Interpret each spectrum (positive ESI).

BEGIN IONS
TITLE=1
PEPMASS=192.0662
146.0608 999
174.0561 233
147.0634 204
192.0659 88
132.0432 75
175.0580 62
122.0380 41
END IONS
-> Tentatively (2-oxo-2,3-dihydro-1H-indol-3-yl)acetic acid, O=C(O)CC1C(O)=Nc2ccccc21 (C10H9NO3, [M+H]+). This scan alone may not settle the call. Estimated probability 0.57. Retention 2.3 min.
Peak formulas, by exact mass: 132.0432: C8H6NO+; 146.0608: C9H8NO+; 192.0659: C10H10NO3+ precursor
Chance of each structure for C10H9NO3 [M+H]+: (2-oxo-2,3-dihydro-1H-indol-3-yl)acetic acid, O=C(O)CC1C(O)=Nc2ccccc21 (0.57); 5-hydroxyindole-3-acetic acid, O=C(O)Cc1c[nH]c2ccc(O)cc12 (0.04); not listed (0.39)

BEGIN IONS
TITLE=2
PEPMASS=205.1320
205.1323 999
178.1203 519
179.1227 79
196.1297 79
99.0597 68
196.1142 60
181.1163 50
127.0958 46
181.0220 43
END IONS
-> The ion is C10H18N2NaO+. This scan alone may not settle the call. Estimated probability 0.92. Retention 2.8 min.
Peak formulas, by exact mass: 178.1203: C9H17NNaO+; 205.1323: C10H18N2NaO+ precursor

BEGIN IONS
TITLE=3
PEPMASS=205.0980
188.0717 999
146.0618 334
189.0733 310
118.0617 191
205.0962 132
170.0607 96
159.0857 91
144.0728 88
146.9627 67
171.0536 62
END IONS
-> [M+H]+ of C11H12N2O2, probably Tryptophan, NC(Cc1c[nH]c2ccccc12)C(=O)O. Likely class: Indoles and derivatives. This scan alone may not settle the call. Estimated probability 0.85. Retention 0.9 min.
Peak formulas, by exact mass: 170.0607: C11H8NO+; 188.0717: C11H10NO2+; 205.0962: C11H13N2O2+ precursor
Chance of each structure for C11H12N2O2 [M+H]+: Tryptophan, NC(Cc1c[nH]c2ccccc12)C(=O)O (0.85); not listed (0.15)

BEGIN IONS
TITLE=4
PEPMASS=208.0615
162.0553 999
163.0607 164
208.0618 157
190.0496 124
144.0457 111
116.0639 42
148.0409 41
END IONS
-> Likely formula C10H9NO4 ([M+H]+, ion C10H10NO4+). This scan alone may not settle the call. Estimated probability 0.90. Retention 1.5 min.
Peak formulas, by exact mass: 162.0553: C9H8NO2+; 190.0496: C10H8NO3+; 208.0618: C10H10NO4+ precursor

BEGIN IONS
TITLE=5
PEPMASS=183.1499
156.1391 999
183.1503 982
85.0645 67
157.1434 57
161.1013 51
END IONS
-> Likely formula C10H18N2O ([M+H]+, ion C10H19N2O+). This scan alone may not settle the call. Estimated probability 0.91. Retention 2.8 min.
Peak formulas, by exact mass: 85.0645: C5H9O+; 156.1391: C9H18NO+; 183.1503: C10H19N2O+ precursor

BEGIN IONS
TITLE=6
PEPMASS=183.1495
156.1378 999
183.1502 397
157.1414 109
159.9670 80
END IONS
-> Likely formula C10H18N2O ([M+H]+, ion C10H19N2O+). This scan alone may not settle the call. Estimated probability 0.91. Retention 2.8 min.
Peak formulas, by exact mass: 156.1378: C9H18NO+; 183.1502: C10H19N2O+ precursor

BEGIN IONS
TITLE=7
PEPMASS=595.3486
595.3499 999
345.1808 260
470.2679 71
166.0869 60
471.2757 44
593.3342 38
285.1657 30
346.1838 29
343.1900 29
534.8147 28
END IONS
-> Ion formula probably C33H47N4O6+. Likely class: Tetrapyrroles and derivatives. Estimated probability 0.53. Retention 2.9 min.
Peak formulas, by exact mass: 166.0869: C9H12NO2+; 345.1808: C19H25N2O4+; 470.2679: C31H36NO3+; 471.2757: C28H39O6+; 595.3499: C33H47N4O6+ precursor

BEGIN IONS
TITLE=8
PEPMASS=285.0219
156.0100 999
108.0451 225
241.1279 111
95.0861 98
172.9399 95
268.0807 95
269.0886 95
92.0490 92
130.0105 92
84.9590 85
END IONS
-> Likely Sulfachloropyridazine, Nc1ccc(S(=O)(=O)Nc2ccc(Cl)nn2)cc1 or a close isomer (C10H9ClN4O2S, [M+H]+). Likely class: Benzene and substituted derivatives. Estimated probability 0.82. Retention 2.5 min.
Peak formulas, by exact mass: 92.0490: C6H6N+; 108.0451: C6H6NO+; 156.0100: C4H4N4OS+•
Chance of each structure for C10H9ClN4O2S [M+H]+: Sulfachloropyridazine, Nc1ccc(S(=O)(=O)Nc2ccc(Cl)nn2)cc1 (0.34); Sulfaclozine, Nc1ccc(S(=O)(=O)Nc2cncc(Cl)n2)cc1 (0.33); sulfachlorpyrazine, Nc1ccc(S(=O)(=O)Nc2cnc(Cl)cn2)cc1 (0.04); not listed (0.29)
